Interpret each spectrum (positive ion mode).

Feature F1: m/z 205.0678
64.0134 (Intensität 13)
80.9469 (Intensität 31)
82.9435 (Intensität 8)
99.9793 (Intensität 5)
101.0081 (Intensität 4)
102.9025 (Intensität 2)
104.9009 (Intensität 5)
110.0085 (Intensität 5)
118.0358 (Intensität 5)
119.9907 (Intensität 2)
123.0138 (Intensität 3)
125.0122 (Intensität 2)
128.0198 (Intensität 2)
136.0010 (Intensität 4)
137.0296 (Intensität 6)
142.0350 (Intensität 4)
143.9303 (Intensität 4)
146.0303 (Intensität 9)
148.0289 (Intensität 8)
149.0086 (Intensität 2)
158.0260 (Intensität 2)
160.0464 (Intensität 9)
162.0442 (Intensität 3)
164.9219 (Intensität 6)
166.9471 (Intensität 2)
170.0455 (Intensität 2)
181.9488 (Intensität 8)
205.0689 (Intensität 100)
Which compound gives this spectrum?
Ion formula probably C6H14NaO6+. A better scan would help confirm this. Elutes at 0.7 min.

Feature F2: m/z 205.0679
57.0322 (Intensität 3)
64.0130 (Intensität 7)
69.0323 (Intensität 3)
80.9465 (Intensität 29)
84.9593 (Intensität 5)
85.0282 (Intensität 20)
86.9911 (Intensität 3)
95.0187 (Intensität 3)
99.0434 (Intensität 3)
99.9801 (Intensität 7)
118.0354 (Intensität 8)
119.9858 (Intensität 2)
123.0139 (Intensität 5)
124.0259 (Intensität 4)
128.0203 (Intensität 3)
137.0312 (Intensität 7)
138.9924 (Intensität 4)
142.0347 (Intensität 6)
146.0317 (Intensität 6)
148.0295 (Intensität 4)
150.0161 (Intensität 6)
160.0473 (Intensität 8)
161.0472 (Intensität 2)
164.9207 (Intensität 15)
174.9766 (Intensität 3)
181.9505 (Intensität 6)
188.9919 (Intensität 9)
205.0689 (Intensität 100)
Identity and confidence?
The ion is C6H14NaO6+. A better scan would help confirm this. Elutes at 0.8 min.

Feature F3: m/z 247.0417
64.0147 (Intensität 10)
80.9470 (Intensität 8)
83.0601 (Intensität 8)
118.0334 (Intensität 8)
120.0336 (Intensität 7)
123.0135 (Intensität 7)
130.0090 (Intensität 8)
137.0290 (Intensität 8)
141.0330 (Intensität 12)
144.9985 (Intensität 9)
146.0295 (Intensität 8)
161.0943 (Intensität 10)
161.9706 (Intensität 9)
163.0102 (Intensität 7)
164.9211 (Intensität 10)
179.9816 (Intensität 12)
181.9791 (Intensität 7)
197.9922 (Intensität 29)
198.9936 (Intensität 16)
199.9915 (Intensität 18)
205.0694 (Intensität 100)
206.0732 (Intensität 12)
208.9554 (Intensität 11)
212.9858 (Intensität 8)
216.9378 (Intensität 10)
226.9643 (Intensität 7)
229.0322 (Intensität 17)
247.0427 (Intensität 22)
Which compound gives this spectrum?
Neutral losses: H2O to 229.0322. Small ions: 83.0601 C4H7N2+. Formula: undetermined. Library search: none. Elutes at 0.8 min.

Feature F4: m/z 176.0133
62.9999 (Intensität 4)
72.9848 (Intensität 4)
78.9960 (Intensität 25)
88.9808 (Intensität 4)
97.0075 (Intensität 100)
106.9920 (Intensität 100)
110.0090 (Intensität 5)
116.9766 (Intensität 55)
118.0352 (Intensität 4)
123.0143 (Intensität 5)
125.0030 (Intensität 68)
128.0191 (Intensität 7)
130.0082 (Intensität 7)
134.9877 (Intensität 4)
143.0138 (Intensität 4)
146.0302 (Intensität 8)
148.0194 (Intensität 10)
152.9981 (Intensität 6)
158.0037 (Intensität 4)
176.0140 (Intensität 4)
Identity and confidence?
Likely calcium adduct ion: CaC8H8O2+. Elutes at 1.0 min.

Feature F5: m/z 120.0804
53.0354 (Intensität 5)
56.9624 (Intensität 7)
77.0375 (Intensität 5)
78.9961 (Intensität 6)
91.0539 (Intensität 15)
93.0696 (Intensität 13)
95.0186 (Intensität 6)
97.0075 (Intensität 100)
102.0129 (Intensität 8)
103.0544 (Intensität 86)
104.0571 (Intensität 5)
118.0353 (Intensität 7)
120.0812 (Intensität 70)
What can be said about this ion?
Neutral losses: NH3 to 103.0544, HCN to 93.0696. The ion is C8H10N+. Elutes at 1.2 min.

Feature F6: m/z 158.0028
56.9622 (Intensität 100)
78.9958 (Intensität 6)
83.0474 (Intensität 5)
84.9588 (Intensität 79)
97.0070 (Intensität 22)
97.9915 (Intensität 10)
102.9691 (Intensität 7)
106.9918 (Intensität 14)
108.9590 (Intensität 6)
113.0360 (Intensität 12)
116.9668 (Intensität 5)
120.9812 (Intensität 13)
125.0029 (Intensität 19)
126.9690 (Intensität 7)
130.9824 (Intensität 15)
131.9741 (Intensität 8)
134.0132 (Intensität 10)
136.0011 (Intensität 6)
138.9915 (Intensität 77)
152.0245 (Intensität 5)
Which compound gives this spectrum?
Likely calcium adduct ion: CaC8H6O+. Elutes at 1.4 min.

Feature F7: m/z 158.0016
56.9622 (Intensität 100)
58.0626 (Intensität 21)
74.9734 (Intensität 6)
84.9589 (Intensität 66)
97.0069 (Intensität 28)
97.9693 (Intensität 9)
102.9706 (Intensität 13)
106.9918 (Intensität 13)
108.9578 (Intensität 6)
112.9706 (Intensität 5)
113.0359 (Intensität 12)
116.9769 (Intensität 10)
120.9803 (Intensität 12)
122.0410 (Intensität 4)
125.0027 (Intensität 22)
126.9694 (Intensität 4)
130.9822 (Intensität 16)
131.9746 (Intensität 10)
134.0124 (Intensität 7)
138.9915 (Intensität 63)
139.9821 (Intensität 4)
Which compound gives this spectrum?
Likely calcium adduct ion: CaC6H4N3+. Elutes at 1.5 min.

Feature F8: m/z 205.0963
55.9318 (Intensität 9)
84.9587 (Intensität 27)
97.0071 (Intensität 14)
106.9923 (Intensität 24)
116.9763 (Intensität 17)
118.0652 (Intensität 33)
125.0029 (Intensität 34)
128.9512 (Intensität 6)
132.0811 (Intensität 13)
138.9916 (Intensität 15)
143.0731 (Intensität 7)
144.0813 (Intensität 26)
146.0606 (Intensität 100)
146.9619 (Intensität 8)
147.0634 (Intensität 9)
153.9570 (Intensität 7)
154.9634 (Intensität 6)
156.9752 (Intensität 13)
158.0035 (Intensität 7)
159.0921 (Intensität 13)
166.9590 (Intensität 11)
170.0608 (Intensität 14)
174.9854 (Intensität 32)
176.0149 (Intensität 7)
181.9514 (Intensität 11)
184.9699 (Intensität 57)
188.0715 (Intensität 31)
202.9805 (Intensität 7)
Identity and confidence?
Neutral losses: NH3 to 188.0715, H2O + NH3 to 170.0608, CH2O2 to 159.0921. Likely Tryptophan, NC(Cc1c[nH]c2ccccc12)C(=O)O or a close isomer (C11H12N2O2, [M+H]+). Some main peaks are unassigned, so the spectrum may be mixed. Elutes at 2.0 min.

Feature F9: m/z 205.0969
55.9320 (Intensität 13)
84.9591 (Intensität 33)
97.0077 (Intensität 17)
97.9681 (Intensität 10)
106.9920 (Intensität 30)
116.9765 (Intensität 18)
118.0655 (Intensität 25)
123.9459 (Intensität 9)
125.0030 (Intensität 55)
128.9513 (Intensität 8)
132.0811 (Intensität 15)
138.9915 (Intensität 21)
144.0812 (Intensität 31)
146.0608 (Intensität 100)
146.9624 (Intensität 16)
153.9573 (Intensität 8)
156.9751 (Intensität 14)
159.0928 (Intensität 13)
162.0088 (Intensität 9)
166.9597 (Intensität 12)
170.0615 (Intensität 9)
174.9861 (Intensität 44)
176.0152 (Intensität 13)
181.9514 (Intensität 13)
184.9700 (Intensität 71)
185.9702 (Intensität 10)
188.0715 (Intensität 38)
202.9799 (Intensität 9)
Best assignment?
Neutral losses: NH3 to 188.0715, CH2O2 to 159.0928. The ion is C11H13N2O2+. A better scan would help confirm this. Some main peaks are unassigned, so the spectrum may be mixed. Elutes at 2.0 min.

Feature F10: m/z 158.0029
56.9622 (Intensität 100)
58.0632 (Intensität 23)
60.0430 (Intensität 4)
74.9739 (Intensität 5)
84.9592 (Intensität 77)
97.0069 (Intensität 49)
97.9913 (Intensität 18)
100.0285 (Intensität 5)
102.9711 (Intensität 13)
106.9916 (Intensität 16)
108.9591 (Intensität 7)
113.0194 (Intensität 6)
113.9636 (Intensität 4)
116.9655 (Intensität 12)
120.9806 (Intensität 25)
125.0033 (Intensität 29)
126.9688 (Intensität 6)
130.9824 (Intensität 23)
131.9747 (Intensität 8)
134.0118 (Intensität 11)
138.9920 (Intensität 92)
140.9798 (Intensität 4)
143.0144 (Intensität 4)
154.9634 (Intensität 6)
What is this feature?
Likely calcium adduct ion: CaC8H6O+. Elutes at 2.5 min.

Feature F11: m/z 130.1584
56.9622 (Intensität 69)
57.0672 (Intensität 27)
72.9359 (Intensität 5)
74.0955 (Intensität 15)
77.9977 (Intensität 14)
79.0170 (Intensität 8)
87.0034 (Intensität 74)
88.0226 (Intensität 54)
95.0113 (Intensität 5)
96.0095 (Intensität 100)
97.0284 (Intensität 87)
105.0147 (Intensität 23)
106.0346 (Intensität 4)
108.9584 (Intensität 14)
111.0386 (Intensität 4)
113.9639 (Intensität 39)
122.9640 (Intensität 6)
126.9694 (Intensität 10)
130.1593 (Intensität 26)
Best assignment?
Neutral losses: C4H8 to 74.0955. Ion formula probably C8H20N+. The call may need more than this one scan. Some main peaks are unassigned, so the spectrum may be mixed. Elutes at 2.6 min.

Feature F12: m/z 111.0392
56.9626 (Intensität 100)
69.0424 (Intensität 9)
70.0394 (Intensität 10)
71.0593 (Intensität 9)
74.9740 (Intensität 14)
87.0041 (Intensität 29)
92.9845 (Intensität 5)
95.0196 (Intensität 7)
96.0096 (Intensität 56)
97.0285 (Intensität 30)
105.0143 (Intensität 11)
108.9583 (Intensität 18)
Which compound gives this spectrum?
Formula: undetermined. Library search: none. Elutes at 5.5 min.

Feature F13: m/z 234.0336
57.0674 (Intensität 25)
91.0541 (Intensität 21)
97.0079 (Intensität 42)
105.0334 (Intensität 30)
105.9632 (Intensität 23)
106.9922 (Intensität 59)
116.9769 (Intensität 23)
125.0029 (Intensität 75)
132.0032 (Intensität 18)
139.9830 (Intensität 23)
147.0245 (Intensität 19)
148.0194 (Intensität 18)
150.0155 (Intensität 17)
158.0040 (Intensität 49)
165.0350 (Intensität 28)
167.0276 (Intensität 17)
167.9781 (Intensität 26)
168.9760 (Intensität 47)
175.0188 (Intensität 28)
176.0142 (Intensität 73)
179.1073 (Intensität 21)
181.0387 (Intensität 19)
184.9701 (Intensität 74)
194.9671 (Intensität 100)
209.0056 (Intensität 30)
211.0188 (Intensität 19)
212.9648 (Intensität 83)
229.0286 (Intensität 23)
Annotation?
Small ions: 91.0541 C7H7+. Commonly read as 91.0541 (benzyl or tropylium), though other structures fit. Formula: undetermined. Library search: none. Elutes at 5.6 min.

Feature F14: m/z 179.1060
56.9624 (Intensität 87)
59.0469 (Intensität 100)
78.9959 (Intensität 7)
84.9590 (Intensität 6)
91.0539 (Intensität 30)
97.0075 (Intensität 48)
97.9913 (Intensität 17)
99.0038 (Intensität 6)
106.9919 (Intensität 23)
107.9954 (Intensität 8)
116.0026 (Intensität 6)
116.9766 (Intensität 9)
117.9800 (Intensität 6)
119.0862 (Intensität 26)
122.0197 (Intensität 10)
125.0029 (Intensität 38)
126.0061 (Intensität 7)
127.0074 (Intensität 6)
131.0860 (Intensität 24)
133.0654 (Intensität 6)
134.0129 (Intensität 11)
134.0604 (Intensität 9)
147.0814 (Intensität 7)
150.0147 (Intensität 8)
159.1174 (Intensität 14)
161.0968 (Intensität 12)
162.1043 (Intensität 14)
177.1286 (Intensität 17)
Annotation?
Neutral losses: H2O to 161.0968, C2H4O2 to 119.0862. Likely formula C11H14O2 ([M+H]+, ion C11H15O2+). Some main peaks are unassigned, so the spectrum may be mixed. Elutes at 5.9 min.

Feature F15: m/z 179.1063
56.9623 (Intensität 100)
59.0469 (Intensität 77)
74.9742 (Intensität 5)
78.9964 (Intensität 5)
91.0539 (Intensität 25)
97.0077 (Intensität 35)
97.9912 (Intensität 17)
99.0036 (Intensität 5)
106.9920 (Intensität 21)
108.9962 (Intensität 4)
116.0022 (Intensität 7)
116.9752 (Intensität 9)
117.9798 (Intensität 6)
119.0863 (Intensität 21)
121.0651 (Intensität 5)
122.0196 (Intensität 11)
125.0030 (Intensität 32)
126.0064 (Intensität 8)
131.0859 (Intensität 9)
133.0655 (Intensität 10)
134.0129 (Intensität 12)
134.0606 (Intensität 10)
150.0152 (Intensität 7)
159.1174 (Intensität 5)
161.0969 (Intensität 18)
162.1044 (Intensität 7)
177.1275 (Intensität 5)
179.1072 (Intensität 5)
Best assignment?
Neutral losses: H2O to 161.0969, C2H4O2 to 119.0863. Likely formula C11H14O2 ([M+H]+, ion C11H15O2+). Some main peaks are unassigned, so the spectrum may be mixed. Elutes at 6.0 min.

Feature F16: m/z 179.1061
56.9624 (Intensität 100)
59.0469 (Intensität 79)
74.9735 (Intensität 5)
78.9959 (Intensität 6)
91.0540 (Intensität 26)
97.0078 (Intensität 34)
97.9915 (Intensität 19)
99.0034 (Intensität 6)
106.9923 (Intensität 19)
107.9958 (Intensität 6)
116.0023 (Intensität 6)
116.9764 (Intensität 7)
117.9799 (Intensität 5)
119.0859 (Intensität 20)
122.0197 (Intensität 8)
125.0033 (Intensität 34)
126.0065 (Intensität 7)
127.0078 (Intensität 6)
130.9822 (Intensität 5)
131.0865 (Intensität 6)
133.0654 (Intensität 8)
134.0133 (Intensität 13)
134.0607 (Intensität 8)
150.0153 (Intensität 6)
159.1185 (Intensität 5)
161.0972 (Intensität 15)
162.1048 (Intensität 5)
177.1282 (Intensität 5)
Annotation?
Neutral losses: H2O to 161.0972, C2H4O2 to 119.0859. Likely formula C11H14O2 ([M+H]+, ion C11H15O2+). Some main peaks are unassigned, so the spectrum may be mixed. Elutes at 6.0 min.

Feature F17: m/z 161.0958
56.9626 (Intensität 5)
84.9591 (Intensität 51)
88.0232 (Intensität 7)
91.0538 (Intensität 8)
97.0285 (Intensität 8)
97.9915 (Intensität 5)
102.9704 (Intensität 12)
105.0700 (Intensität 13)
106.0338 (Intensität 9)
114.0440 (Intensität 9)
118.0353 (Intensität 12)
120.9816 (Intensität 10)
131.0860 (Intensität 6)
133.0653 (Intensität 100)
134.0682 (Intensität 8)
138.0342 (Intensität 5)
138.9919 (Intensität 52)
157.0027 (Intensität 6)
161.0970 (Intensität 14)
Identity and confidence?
Neutral losses: C2H4 to 133.0653. Ion formula probably C11H13O+. A better scan would help confirm this. Some main peaks are unassigned, so the spectrum may be mixed. Elutes at 6.1 min.

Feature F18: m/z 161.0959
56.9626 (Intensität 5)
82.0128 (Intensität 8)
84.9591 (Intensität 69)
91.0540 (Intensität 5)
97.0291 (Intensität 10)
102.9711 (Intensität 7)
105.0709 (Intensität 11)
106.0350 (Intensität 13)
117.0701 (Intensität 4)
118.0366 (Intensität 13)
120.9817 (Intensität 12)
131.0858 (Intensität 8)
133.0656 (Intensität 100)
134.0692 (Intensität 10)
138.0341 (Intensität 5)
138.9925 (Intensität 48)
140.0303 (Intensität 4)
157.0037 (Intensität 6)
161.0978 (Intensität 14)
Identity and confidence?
Neutral losses: C2H4 to 133.0656. Ion formula probably C11H13O+. Some main peaks are unassigned, so the spectrum may be mixed. Elutes at 6.1 min.

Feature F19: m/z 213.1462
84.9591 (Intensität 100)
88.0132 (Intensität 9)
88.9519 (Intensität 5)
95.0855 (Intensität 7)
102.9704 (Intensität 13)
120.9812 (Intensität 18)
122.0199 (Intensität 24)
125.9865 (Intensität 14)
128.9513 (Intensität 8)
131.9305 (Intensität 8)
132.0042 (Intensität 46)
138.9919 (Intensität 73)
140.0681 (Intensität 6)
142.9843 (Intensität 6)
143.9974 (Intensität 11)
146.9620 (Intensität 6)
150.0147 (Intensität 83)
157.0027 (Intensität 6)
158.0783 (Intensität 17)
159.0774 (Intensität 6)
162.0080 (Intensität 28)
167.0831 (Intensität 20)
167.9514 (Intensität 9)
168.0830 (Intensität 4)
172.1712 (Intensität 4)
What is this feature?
Ion formula probably C12H21O3+. The call may need more than this one scan. Some main peaks are unassigned, so the spectrum may be mixed. Elutes at 6.6 min.

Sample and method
Species: Taonia atomaria
Acquired on: LCMS-qTOF
Preparation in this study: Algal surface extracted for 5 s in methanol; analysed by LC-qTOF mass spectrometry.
Run details: material: algal surface extract; extract: methanol, 5 s surface dip
Study: Taonia atomaria EMPREINTES project
Keywords: Seaweed Surface Metabolomics
